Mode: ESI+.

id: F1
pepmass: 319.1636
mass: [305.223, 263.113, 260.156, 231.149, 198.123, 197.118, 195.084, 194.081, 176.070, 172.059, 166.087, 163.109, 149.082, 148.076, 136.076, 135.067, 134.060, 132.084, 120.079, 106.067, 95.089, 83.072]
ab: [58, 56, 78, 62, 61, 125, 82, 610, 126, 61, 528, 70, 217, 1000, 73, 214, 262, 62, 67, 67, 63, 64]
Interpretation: Assigned ions: 194.081 C10H12NO3+, 148.076 C9H10NO+. C17H23N2O4+; most likely C17H22N2O4 as [M+H]+. No structure assigned. RT = 3.8 min

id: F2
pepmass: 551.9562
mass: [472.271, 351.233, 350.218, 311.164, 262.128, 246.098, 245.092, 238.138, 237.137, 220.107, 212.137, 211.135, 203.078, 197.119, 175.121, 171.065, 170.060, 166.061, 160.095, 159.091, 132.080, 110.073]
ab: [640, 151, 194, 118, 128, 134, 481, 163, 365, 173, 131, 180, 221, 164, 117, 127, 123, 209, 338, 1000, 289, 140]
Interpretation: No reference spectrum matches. Formula: undetermined. Fragments with one fitting formula: 159.091 C10H11N2+, 132.080 C9H10N+. Possible markers: 159.091 (tryptophan immonium). RT = 3.7 min

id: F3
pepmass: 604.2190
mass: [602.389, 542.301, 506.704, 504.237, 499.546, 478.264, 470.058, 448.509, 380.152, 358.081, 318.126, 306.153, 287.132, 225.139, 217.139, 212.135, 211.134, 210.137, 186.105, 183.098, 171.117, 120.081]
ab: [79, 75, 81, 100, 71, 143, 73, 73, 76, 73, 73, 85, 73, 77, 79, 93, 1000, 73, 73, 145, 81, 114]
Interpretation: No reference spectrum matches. Formula: undetermined. Fragments with one fitting formula: 171.117 C13H15+, 120.081 C8H10N+. RT = 3.8 min

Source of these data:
Species: Mus musculus
Mass spectrometer: impact
Extract: methanol-water (1:1)
Method: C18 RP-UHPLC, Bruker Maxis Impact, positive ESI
Material: caecum tissue
Health: healthy
Study: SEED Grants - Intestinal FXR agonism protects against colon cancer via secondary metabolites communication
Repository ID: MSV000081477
